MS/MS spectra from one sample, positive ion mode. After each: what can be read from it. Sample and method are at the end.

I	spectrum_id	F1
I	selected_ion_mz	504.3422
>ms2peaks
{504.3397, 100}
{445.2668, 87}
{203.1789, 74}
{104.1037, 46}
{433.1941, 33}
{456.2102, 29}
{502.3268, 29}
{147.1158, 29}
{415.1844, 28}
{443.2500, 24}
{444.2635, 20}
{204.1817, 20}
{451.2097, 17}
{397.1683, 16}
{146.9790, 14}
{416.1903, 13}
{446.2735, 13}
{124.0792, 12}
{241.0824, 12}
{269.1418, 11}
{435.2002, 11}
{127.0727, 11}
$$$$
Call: Best ion formula, uncertain: C24H52NNaO6P+. RT 6.1 min.

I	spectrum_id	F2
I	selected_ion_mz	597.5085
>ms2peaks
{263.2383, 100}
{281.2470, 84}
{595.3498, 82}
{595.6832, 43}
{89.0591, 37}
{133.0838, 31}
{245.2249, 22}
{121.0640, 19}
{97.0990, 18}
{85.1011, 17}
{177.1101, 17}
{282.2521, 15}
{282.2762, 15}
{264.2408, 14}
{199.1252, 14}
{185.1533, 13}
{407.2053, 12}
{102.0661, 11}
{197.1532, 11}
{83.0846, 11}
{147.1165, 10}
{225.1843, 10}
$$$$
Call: The ion is C36H69O6+. RT 6.2 min.

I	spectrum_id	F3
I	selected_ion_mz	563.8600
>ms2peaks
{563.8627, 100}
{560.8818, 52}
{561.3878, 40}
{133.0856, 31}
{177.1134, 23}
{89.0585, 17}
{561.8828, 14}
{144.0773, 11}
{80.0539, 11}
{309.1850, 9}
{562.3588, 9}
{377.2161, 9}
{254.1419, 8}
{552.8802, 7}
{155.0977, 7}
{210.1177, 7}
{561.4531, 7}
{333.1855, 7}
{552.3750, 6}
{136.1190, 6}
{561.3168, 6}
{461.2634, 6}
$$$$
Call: By mass alone: 133.0856 C6H13O3+, 89.0585 C4H9O2+. Possible markers: 133.0856 (polyethylene glycol unit), 89.0585 (polyethylene glycol unit). RT 6.7 min.

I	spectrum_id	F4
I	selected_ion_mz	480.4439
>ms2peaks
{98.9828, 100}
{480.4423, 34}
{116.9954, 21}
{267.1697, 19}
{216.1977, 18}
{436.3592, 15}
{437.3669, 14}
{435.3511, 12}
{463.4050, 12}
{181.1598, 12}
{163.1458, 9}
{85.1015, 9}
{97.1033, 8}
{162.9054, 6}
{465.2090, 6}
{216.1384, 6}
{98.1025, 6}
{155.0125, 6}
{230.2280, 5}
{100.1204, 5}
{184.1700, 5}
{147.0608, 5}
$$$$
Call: Best ion formula, uncertain: C30H58NO3+. A better scan would help confirm this. RT 9.0 min.

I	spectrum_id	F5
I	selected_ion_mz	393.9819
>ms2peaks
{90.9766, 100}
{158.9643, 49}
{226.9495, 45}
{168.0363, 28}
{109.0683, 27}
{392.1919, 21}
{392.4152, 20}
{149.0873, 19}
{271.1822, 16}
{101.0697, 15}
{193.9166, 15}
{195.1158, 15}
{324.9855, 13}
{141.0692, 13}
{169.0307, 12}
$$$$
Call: By mass alone: 141.0692 C11H9+, 101.0697 C4H9N2O+. RT 10.3 min.

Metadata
Sample origin: Homo sapiens
Acquired on: maXis
Study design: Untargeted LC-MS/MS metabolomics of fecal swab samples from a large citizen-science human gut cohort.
Clinical group: unhealthy (not otherwise specified)
Material: feces
Extract: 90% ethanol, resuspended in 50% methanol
Data set: AmericanGut3K dataset
